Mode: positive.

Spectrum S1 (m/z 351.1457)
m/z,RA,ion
83.0506,47,C5H7O+
109.0662,50,C7H9O+
119.0870,47,C9H11+
157.1025,57,C12H13+
159.0818,51,C11H11O+
173.0977,66,C12H13O+
185.0979,55,C13H13O+
187.1133,49,C13H15O+
189.0924,55,C12H13O2+
199.1137,54,C14H15O+
201.0928,46,C13H13O2+
203.1082,54,C13H15O2+
213.0931,49,C14H13O2+
227.1088,62,C15H15O2+
231.1016,50,
245.1179,64,
246.1143,51,
259.1333,52,
273.1173,51,
274.1115,56,
287.1324,62,
291.1332,58,
305.1439,63,
306.1385,54,
319.1316,100,
320.1175,61,
333.1425,83,
334.1330,81,
What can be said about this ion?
Ion C18H23O7+, likely [M+H]+ of C18H22O7; structure open. (p = 0.95). Elutes at 310 s.

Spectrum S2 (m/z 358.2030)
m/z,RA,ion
70.0666,3,
83.0505,4,
86.0978,4,C5H12N+
93.0712,4,C7H9+
95.0504,4,
95.0869,4,
97.0661,3,
99.0454,3,
105.0711,3,
107.0868,4,
109.0661,4,C7H9O+
119.0868,4,C9H11+
121.0660,3,
123.0816,3,
133.1023,3,
135.0816,5,
145.1026,3,
147.0814,3,
148.1133,97,C10H14N+
149.1166,7,
161.0974,3,
175.0767,3,
189.0919,3,
257.1193,4,C16H17O3+
263.0934,3,
295.1198,3,
323.1152,4,
358.2036,100,precursor
Annotation?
Tentative composition C21H28NO4+. (p = 0.89). Elutes at 307 s.

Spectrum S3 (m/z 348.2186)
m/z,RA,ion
93.0713,2,C7H9+
105.0712,2,C8H9+
107.0868,2,C8H11+
119.0869,2,C9H11+
124.0770,4,C7H10NO+
124.1133,5,C8H14N+
156.1035,5,C8H14NO2+
157.1025,2,C12H13+
171.1180,2,C13H15+
173.0975,2,C12H13O+
185.0977,2,C13H13O+
201.0925,2,C13H13O2+
215.1078,2,C14H15O2+
228.0674,3,
243.1017,2,
257.1196,2,
281.1513,2,
289.1153,2,
303.1281,2,
304.2293,2,C19H30NO2+ (loss of CO2)
316.1934,29,C19H26NO3+ (loss of CH4O)
317.1148,2,
317.1962,5,
330.1400,2,
330.2097,2,C20H28NO3+ (loss of H2O)
331.1255,2,
331.1618,2,
348.2198,100,precursor
What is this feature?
Ion C20H30NO4+, likely [M+H]+ of C20H29NO4; structure open. (p = 0.85). Elutes at 304 s.

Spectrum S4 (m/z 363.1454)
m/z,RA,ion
81.0713,56,C6H9+
93.0714,56,C7H9+
95.0506,57,C6H7O+
95.0868,51,C7H11+
105.0713,57,C8H9+
107.0868,67,C8H11+
119.0869,53,C9H11+
123.0818,53,
143.0870,56,C11H11+
157.1025,67,C12H13+
171.1180,52,C13H15+
173.0974,58,C12H13O+
197.0979,59,C14H13O+
211.1138,58,C15H15O+
215.1079,72,C14H15O2+
219.1163,97,
243.1014,53,
257.1185,65,
271.1367,59,
285.1182,67,
299.1323,69,
303.1331,81,
317.1435,80,
318.1380,62,
331.1307,100,
345.1424,99,
345.1817,52,
346.1328,76,
What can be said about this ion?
Ion C19H23O7+, likely [M+H]+ of C19H22O7; structure open. (p = 0.95). Elutes at 304 s.

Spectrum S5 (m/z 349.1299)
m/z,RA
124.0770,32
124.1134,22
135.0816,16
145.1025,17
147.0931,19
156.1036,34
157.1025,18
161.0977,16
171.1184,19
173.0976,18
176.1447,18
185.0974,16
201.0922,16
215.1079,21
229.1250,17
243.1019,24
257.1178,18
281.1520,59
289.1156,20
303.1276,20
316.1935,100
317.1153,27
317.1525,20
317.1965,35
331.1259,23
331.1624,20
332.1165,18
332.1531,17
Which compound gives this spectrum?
Ion C18H21O7+, likely [M+H]+ of C18H20O7; structure open. Elutes at 306 s.

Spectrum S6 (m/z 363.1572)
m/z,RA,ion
81.0714,17,C6H9+
83.0505,20,C5H7O+
93.0714,17,C7H9+
107.0870,17,C8H11+
109.0662,17,C7H9O+
114.0927,27,
119.0869,17,C9H11+
157.1023,17,C12H13+
171.1183,19,C13H15+
173.0975,18,C12H13O+
197.0978,18,C14H13O+
199.1135,18,C14H15O+
201.0928,18,C13H13O2+
211.1140,18,C15H15O+
215.1076,23,C14H15O2+
229.1229,20,C13H18NaO2+
239.1101,18,
243.1010,19,C13H16NaO3+
257.1177,28,C14H18NaO3+
271.1366,19,
285.1177,21,
299.1313,26,C18H19O4+ (loss of C3H5Na)
303.1313,22,
317.1435,29,
331.1309,34,
345.1433,42,
346.1341,20,
363.1556,100,precursor
Best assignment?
Tentative composition C21H24NaO4+. Another ion of the same compound would help confirm this. (p = 0.56). Elutes at 311 s.

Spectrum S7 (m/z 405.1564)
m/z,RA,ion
83.0506,60,C5H7O+
93.0712,55,C7H9+
95.0506,60,C6H7O+
107.0870,59,C8H11+
109.0662,74,C7H9O+
111.0455,54,C6H7O2+
119.0869,63,C9H11+
121.0661,53,C8H9O+
123.0817,57,
135.0817,54,
157.1024,52,C12H13+
159.0818,60,C11H11O+
163.0768,57,C10H11O2+
173.0974,51,C12H13O+
185.0971,51,C13H13O+
199.1139,50,C14H15O+
201.0922,52,C13H13O2+
227.1089,58,C15H15O2+
239.1096,53,C16H15O2+
299.1322,72,
313.1096,51,C18H17O5+ (loss of C3H8O3)
327.1271,60,
341.1419,61,C20H21O5+ (loss of CH2O2 + H2O)
345.1410,66,
359.1542,65,
373.1421,65,
387.1532,100,
388.1378,64,
Best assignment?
Tentative composition C21H25O8+. (p = 0.81). Elutes at 311 s.

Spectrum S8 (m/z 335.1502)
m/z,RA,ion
109.0661,36,C7H9O+
119.0869,38,C9H11+
137.0609,37,C8H9O2+
143.0868,37,C11H11+
145.1026,41,
157.1026,39,C12H13+
159.0818,35,C11H11O+
159.1181,35,C12H15+
164.0715,60,
171.1183,34,C13H15+
173.0973,45,C12H13O+
187.0765,35,C12H11O2+
187.1132,36,C13H15O+
201.0922,46,C13H13O2+
215.1079,55,C14H15O2+
229.0872,43,C14H13O3+
229.1225,45,
243.1004,34,
258.1154,42,
271.1357,39,C17H19O3+ (loss of CH2O2 + H2O)
275.1365,38,
276.1259,34,
289.1480,46,
303.1362,100,
304.1211,39,
317.1095,36,
317.1477,64,
318.1375,64,
What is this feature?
Ion C18H23O6+, likely [M+H]+ of C18H22O6; structure open. (p = 0.90). Elutes at 304 s.

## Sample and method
Listed for the study as a whole: Synechococcus, environmental samples
Instrument: Q Exactive
Method: Pos mode, MS2
Data set: Dissolved organic matter and algal extract Interlab Study 2021
Accession: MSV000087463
